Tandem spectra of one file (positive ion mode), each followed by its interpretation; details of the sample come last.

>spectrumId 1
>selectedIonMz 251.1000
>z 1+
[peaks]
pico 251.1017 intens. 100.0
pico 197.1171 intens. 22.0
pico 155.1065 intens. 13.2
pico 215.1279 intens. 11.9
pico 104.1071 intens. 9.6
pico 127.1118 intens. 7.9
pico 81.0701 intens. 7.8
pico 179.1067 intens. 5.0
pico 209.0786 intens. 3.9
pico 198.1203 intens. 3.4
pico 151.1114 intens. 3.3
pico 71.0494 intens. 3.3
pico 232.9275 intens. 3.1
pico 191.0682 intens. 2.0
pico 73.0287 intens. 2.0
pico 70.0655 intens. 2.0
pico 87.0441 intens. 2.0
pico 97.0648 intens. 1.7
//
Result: Ion formula probably C10H16N2NaO4+. This ion alone may not settle the call. Elutes at 0.9 min.

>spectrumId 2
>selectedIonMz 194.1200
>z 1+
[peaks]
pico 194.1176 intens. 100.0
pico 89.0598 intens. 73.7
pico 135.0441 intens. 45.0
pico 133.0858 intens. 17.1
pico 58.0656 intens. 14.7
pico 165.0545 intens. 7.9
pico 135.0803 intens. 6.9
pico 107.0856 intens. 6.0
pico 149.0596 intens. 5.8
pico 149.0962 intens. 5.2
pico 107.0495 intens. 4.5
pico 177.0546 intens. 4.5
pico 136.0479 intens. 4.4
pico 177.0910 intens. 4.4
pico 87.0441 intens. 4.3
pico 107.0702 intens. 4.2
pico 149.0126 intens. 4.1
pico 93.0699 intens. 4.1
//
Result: C11H16NO2+; most likely C11H15NO2 as [M+H]+. No structure assigned. Elutes at 0.9 min.
Annotated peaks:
58.0656 C3H8N+
87.0441 C4H7O2+
93.0699 C7H9+
107.0495 C7H7O+ loss of C4H9NO
107.0856 C8H11+ loss of C3H5NO2
135.0441 C8H7O2+ loss of C3H9N
135.0803 C9H11O+ loss of C2H5NO
149.0596 C9H9O2+ loss of C2H7N
149.0962 C10H13O+ loss of CH3NO
177.0910 C11H13O2+ loss of NH3
194.1176 C11H16NO2+ precursor

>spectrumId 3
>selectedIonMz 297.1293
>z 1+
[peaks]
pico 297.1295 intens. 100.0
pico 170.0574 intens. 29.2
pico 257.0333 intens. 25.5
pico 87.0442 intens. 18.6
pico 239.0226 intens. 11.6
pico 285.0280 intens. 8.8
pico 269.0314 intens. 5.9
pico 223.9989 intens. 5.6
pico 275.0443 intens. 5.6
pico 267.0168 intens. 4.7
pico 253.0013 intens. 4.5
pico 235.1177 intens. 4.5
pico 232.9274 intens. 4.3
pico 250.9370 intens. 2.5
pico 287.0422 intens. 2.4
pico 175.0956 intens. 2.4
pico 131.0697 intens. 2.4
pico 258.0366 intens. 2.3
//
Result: Fragments with one fitting formula: 87.0442 C4H7O2+. No formula scored well. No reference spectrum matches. Elutes at 0.9 min.

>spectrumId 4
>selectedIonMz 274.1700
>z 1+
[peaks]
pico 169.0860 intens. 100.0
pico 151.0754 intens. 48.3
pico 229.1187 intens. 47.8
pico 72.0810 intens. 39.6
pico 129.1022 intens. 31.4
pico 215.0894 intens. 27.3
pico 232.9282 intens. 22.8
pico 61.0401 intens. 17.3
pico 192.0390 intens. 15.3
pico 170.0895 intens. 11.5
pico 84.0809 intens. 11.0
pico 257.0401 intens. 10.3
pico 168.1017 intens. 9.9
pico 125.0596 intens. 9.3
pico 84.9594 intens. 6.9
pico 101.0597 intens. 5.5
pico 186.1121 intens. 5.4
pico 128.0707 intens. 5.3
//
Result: Fragments with one fitting formula: 84.0809 C5H10N+, 72.0810 C4H10N+. No formula scored well. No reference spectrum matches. Elutes at 0.9 min.

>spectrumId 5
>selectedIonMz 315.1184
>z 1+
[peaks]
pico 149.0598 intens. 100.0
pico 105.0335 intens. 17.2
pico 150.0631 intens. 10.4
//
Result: Formula candidates: C13H19N2O7+ (95% of fragment height). Top candidate: [M+H]+ of C13H18N2O7. Under C13H19N2O7+: fragment formulas: 149.0598 C9H9O2+, 105.0335 C7H5O+. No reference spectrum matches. Elutes at 0.9 min.

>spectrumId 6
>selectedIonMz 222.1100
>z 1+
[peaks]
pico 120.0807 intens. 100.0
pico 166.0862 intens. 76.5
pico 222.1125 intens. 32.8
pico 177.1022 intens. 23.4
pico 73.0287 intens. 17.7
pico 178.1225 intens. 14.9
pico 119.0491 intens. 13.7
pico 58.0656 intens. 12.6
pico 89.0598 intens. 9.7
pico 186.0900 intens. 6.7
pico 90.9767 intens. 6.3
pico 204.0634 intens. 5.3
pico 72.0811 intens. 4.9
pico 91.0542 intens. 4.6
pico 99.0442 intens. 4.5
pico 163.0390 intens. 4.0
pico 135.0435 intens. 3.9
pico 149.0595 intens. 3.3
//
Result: [M+H]+ of C12H15NO3; a weak lead is 3-phenyl-2-(propanoylamino)propanoic acid, CCC(=O)NC(Cc1ccccc1)C(=O)O or something close to it. Class: Carboxylic acids and derivatives. Elutes at 1.0 min.
Annotated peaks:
58.0656 C3H8N+
72.0811 C4H10N+
73.0287 C3H5O2+
91.0542 C7H7+
99.0442 C5H7O2+
119.0491 C8H7O+
120.0807 C8H10N+
166.0862 C9H12NO2+ loss of C3H4O
178.1225 C11H16NO+ loss of CO2
222.1125 C12H16NO3+ precursor

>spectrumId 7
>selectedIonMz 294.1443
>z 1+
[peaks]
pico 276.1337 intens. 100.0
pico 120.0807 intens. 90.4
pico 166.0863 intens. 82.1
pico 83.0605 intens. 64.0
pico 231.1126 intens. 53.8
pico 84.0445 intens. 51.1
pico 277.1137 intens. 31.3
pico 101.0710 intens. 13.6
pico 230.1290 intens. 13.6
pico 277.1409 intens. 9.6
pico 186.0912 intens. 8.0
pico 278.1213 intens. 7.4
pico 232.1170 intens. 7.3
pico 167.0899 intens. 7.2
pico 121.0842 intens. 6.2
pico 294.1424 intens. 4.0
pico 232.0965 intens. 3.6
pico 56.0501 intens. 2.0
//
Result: [M+H]+ of C14H19N3O4; a weak lead is Gln-Phe, NC(=O)CCC(N)C(=O)NC(Cc1ccccc1)C(=O)O or something close to it. Class: Carboxylic acids and derivatives. Elutes at 1.0 min.
Chance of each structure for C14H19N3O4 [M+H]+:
0.69 Gln-Phe, NC(=O)CCC(N)C(=O)NC(Cc1ccccc1)C(=O)O
0.31 other
Annotated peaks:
83.0605 C4H7N2+
84.0445 C4H6NO+
101.0710 C4H9N2O+
120.0807 C8H10N+
166.0863 C9H12NO2+
186.0912 C12H12NO+
230.1290 C13H16N3O+ loss of CH2O2 + H2O
231.1126 C13H15N2O2+ loss of CH5NO2
276.1337 C14H18N3O3+ loss of H2O
294.1424 C14H20N3O4+ precursor

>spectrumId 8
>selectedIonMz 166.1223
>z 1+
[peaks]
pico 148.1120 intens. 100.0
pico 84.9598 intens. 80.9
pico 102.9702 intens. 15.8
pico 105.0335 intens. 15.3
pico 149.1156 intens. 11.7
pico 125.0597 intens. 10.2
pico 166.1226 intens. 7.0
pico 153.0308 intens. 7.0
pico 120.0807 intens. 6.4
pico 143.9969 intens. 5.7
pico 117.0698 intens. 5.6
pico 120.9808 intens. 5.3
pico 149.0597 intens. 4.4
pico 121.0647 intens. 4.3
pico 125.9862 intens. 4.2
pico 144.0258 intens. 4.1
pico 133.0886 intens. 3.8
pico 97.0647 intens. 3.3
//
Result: The ion is C10H16NO+. Some main peaks are unassigned, so the spectrum may be mixed. Elutes at 1.0 min.

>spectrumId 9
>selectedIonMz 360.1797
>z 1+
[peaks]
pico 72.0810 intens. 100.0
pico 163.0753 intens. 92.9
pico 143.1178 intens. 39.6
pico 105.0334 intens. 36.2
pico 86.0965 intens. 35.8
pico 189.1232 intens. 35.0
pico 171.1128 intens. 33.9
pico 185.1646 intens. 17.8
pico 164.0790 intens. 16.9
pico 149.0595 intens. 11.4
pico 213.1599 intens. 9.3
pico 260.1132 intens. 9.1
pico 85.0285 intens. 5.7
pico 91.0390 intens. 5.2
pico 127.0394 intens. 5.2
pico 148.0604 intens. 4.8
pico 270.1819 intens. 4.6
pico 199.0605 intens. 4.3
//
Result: Ion formula probably C20H26NO5+. A better scan would help confirm this. Elutes at 1.0 min.
Annotated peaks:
72.0810 C4H10N+
85.0285 C4H5O2+
86.0965 C5H12N+
91.0390 C3H7O3+
105.0334 C7H5O+
127.0394 C6H7O3+
148.0604 C5H10NO4+
149.0595 C9H9O2+
163.0753 C10H11O2+
199.0605 C9H11O5+

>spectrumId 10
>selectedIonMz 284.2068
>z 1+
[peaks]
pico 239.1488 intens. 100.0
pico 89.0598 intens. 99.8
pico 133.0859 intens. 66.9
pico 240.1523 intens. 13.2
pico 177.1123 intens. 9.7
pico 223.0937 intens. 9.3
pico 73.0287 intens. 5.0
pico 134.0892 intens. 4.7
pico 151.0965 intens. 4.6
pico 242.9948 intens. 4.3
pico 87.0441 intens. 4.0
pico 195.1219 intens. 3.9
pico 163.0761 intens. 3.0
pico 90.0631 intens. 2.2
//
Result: Tentatively 3,6,9,12,15-Pentaoxaheptadecan-1-ol, CCOCCOCCOCCOCCOCCO (C12H26O6, [M+NH4]+). Class: Organooxygen compounds. Elutes at 1.0 min.
Chance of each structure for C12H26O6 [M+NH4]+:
0.55 3,6,9,12,15-Pentaoxaheptadecan-1-ol, CCOCCOCCOCCOCCOCCO
0.45 other
Annotated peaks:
73.0287 C3H5O2+
89.0598 C4H9O2+
133.0859 C6H13O3+
151.0965 C6H15O4+
239.1488 C10H23O6+ loss of C2H7N

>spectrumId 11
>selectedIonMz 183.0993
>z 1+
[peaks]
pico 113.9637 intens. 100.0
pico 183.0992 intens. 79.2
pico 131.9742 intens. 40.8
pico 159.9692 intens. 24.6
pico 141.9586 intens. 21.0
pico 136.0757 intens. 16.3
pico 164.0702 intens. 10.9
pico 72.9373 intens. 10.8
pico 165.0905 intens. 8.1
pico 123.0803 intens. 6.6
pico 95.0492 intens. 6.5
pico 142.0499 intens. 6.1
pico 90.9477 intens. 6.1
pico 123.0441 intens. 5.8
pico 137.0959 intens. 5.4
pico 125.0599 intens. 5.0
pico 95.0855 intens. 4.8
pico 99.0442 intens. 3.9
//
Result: The ion is C6H11N6O+. A better scan would help confirm this. Some main peaks are unassigned, so the spectrum may be mixed. Elutes at 1.0 min.

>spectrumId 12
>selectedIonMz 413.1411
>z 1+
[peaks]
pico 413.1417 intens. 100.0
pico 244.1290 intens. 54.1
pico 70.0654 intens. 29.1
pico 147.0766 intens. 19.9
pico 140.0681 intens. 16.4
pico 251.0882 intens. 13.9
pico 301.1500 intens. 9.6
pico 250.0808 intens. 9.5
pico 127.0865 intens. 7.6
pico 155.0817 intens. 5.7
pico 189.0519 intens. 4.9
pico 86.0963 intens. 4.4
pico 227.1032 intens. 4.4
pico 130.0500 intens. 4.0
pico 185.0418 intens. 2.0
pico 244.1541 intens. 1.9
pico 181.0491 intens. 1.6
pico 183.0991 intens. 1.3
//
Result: Precursor loses C6H10O5 to 251.0882. Fragments with one fitting formula: 155.0817 C7H11N2O2+, 147.0766 C5H11N2O3+, 130.0500 C5H8NO3+, 86.0963 C5H12N+, 70.0654 C4H8N+. Commonly read as 70.0654 (proline immonium), though other structures fit. Formula candidates: C15H21N6O8+ (88% of fragment height). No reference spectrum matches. Elutes at 1.0 min.

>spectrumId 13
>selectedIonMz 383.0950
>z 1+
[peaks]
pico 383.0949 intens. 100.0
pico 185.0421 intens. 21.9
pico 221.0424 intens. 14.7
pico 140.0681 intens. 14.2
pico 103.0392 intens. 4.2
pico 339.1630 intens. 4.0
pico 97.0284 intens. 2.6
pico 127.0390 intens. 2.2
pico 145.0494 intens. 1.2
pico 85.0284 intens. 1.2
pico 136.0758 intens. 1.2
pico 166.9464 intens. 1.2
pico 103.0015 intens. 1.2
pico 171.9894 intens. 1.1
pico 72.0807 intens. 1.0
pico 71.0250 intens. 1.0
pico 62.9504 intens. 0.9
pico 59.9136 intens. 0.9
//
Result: [M+Na]+ of C15H20O10; probably COc1cc(C(=O)OC2OC(CO)C(O)C(O)C2O)cc(O)c1OC or a near isomer. Elutes at 1.0 min.
Chance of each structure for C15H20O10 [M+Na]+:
0.11 Benzoic acid + 1O, 2MeO, O-Hex, COc1cc(C(=O)OC2OC(CO)C(O)C(O)C2O)cc(OC)c1O
0.10 Glucosyringic acid, COc1cc(C(=O)O)cc(OC)c1OC1OC(CO)C(O)C(O)C1O
0.06 COc1cc(C(=O)OC2OC(CO)C(O)C(O)C2O)cc(O)c1OC
0.73 other
Annotated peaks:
85.0284 C4H5O2+
97.0284 C5H5O2+
103.0392 C4H7O3+
127.0390 C6H7O3+
145.0494 C6H9O4+
185.0421 C6H10NaO5+
221.0424 C9H10NaO5+
383.0949 C15H20NaO10+ precursor

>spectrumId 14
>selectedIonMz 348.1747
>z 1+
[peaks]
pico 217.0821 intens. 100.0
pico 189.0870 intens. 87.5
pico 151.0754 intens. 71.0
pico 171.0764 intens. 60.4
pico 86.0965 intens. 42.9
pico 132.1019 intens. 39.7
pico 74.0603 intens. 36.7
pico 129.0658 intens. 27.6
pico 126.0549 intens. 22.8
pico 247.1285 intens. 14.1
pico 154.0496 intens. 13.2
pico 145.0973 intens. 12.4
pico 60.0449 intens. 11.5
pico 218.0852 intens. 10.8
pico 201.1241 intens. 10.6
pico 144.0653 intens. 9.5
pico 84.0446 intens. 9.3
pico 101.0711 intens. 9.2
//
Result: Fragments with one fitting formula: 171.0764 C7H11N2O3+, 145.0973 C6H13N2O2+, 144.0653 C6H10NO3+, 129.0658 C5H9N2O2+, 101.0711 C4H9N2O+, 86.0965 C5H12N+, 84.0446 C4H6NO+, 74.0603 C3H8NO+, 60.0449 C2H6NO+. Commonly read as 86.0965 (leucine or isoleucine immonium), though other structures fit. No formula scored well. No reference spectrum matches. Elutes at 1.0 min.

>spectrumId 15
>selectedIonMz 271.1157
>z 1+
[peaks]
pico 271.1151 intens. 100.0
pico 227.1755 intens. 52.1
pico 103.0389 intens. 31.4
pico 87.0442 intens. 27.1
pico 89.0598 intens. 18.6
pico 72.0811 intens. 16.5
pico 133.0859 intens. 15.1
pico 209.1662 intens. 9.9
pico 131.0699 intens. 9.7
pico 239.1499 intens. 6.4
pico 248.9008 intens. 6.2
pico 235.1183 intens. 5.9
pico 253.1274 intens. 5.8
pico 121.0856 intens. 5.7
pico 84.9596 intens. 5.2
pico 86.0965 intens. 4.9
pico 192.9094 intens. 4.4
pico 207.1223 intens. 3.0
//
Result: Ion formula probably C11H20NaO6+. This ion alone may not settle the call. Elutes at 1.1 min.
Annotated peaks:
87.0442 C4H7O2+
89.0598 C4H9O2+
103.0389 C4H7O3+
121.0856 C5H13O3+
131.0699 C6H11O3+
133.0859 C6H13O3+
207.1223 C9H19O5+ loss of C2HNaO
235.1183 C10H19O6+ loss of CHNa
271.1151 C11H20NaO6+ precursor

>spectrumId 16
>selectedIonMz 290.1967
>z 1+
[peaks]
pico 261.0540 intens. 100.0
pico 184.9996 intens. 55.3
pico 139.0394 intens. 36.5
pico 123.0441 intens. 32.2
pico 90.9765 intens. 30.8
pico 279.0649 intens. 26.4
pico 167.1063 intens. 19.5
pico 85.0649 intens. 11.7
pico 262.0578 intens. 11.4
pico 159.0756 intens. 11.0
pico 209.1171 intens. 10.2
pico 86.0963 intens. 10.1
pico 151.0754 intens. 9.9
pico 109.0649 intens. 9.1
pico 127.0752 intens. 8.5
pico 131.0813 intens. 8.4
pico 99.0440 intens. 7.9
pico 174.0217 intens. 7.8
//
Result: Ion formula probably C14H28NO5+. A better scan would help confirm this. Some main peaks are unassigned, so the spectrum may be mixed. Elutes at 1.1 min.

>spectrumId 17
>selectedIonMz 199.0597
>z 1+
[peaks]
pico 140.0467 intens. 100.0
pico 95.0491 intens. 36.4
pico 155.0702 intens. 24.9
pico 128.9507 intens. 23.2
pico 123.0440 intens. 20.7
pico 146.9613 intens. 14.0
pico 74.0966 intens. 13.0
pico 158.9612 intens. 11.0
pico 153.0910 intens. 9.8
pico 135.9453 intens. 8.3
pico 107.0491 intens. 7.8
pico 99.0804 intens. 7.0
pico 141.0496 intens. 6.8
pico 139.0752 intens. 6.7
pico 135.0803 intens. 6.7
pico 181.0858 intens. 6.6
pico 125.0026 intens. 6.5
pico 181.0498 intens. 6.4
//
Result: [M+H]+ of C9H10O5; a weak lead is Syringic acid, COc1cc(C(=O)O)cc(OC)c1O or something close to it. Elutes at 1.1 min.
Chance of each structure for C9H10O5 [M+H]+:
0.27 Syringic acid, COc1cc(C(=O)O)cc(OC)c1O
0.12 3-Hydroxy-4,5-dimethoxybenzoic acid, COc1cc(C(=O)O)cc(O)c1OC
0.61 other
Annotated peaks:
95.0491 C6H7O+
99.0804 C6H11O+ loss of C3O4
107.0491 C7H7O+ loss of C2H4O4
123.0440 C7H7O2+ loss of C2H4O3
140.0467 C7H8O3+•
155.0702 C8H11O3+ loss of CO2
181.0498 C9H9O4+ loss of H2O

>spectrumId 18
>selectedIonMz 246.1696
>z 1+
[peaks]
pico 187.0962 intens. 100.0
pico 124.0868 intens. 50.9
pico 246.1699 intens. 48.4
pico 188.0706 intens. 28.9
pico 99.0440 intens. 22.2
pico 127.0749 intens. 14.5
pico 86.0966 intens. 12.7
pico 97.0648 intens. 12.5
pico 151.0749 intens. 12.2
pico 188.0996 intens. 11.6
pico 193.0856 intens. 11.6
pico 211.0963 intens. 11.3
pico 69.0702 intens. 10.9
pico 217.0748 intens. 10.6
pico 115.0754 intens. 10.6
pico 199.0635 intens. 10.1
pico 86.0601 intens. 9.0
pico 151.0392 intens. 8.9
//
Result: C12H24NO4+; most likely C12H24NO4 as [M]+. No structure assigned. Elutes at 1.1 min.
Chance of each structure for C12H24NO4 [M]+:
0.12 2-(6-carboxyhexanoyloxy)ethyl-trimethylazanium, C[N+](C)(C)CCOC(=O)CCCCCC(=O)O (in silico)
0.88 other
Annotated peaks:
69.0702 C5H9+
86.0601 C4H8NO+
86.0966 C5H12N+
97.0648 C6H9O+
99.0440 C5H7O2+
115.0754 C6H11O2+
127.0749 C7H11O2+
151.0749 C9H11O2+ loss of C3H13NO2
187.0962 C9H15O4+ loss of C3H9N
246.1699 C12H24NO4+ precursor

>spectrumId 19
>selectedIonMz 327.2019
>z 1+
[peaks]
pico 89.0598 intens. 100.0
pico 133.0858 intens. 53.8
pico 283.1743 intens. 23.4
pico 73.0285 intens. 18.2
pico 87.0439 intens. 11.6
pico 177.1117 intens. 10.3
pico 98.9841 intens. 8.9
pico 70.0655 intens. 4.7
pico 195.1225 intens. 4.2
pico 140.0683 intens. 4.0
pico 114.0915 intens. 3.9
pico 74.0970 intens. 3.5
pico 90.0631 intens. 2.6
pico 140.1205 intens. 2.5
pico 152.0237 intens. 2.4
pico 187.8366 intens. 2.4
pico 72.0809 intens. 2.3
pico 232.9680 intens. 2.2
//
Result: Tentatively heptaethylene glycol, OCCOCCOCCOCCOCCOCCOCCO (C14H30O8, [M+H]+). Class: Organooxygen compounds. Elutes at 1.1 min.
Chance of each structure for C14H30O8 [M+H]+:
0.58 heptaethylene glycol, OCCOCCOCCOCCOCCOCCOCCO
0.42 other
Annotated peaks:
73.0285 C3H5O2+
87.0439 C4H7O2+
89.0598 C4H9O2+
133.0858 C6H13O3+
177.1117 C8H17O4+
195.1225 C8H19O5+
283.1743 C12H27O7+ loss of C2H4O

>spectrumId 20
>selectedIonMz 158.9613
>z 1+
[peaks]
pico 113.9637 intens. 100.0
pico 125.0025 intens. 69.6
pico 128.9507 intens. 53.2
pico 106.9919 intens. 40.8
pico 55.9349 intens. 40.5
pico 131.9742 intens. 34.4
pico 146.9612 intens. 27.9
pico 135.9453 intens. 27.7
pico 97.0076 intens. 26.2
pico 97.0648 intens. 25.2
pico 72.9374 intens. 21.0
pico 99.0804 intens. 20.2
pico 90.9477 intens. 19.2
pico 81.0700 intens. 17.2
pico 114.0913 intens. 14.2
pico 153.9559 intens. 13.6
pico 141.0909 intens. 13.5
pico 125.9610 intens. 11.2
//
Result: Likely inorganic or metal-containing ion. Elutes at 1.1 min.

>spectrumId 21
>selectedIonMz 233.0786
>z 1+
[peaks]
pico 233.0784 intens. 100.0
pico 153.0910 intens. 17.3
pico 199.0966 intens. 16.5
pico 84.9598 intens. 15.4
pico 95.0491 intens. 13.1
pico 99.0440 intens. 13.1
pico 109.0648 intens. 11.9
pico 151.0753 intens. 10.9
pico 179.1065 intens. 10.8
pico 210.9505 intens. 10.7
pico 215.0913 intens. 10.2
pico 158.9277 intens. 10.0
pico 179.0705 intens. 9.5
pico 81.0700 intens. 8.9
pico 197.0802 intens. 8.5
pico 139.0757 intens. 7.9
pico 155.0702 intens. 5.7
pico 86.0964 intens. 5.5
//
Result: Fragments with one fitting formula: 86.0964 C5H12N+, 81.0700 C6H9+. Commonly read as 86.0964 (leucine or isoleucine immonium), though other structures fit. No formula scored well. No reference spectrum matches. Elutes at 1.1 min.

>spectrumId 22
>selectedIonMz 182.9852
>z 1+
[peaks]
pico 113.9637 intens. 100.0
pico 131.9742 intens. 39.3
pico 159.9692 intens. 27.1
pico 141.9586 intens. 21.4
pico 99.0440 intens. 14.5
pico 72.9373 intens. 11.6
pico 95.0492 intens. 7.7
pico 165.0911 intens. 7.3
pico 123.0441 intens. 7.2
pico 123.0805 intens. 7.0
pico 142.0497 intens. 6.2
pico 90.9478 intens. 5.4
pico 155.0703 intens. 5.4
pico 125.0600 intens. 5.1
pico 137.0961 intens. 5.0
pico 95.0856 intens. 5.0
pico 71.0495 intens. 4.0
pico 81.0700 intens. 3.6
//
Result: Probably not a sample metabolite as such: iron adduct ion, FeC5H7N2O2+. A better scan would help confirm this. Elutes at 1.1 min.

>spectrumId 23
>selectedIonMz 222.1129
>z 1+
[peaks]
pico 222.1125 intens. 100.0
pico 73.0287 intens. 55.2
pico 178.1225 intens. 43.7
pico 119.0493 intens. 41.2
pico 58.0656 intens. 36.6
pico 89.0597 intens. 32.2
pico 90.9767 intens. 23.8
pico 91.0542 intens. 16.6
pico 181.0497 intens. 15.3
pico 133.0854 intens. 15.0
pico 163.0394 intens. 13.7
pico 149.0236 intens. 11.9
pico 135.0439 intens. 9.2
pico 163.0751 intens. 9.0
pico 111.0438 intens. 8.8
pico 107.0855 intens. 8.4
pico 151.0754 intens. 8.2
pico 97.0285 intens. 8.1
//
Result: Ion formula probably C12H16NO3+. Elutes at 1.1 min.
Annotated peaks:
58.0656 C3H8N+
73.0287 C3H5O2+
91.0542 C7H7+
97.0285 C5H5O2+
107.0855 C8H11+
111.0438 C6H7O2+
119.0493 C8H7O+
135.0439 C8H7O2+ loss of C4H9NO
149.0236 C8H5O3+ loss of C4H11N
151.0754 C9H11O2+ loss of C3H5NO
163.0394 C9H7O3+ loss of C3H9N
163.0751 C10H11O2+ loss of C2H5NO
178.1225 C11H16NO+ loss of CO2
222.1125 C12H16NO3+ precursor

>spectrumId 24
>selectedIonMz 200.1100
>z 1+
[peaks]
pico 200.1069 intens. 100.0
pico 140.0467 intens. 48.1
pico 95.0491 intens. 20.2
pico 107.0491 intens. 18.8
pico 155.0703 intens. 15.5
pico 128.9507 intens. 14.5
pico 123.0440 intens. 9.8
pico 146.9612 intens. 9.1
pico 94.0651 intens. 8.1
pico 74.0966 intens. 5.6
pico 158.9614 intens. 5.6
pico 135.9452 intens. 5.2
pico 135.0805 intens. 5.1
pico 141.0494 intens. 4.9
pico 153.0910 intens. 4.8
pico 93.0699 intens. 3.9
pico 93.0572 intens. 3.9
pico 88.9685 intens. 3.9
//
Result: Fragments with one fitting formula: 94.0651 C6H8N+, 93.0699 C7H9+, 74.0966 C4H12N+. No formula scored well. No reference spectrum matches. Elutes at 1.2 min.

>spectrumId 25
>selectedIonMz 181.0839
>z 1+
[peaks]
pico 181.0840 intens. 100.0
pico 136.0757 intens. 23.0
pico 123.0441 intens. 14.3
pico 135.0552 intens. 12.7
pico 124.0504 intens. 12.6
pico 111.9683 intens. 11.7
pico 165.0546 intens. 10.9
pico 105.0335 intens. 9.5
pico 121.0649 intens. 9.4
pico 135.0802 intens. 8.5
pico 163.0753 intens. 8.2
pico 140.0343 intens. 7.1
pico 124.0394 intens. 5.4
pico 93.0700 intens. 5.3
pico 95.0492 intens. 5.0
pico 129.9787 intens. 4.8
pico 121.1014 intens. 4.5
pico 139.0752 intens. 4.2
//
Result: Ion formula probably C8H14NaO3+. Elutes at 1.2 min.

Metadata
Source: Homo sapiens
Acquired on: Q Exactive
Sample metadata: method: C18 reverse phase, positive ESI, Q Exactive; extract: ethanol-water (9:1); time: day 3; material: oral cavity swab
Accession: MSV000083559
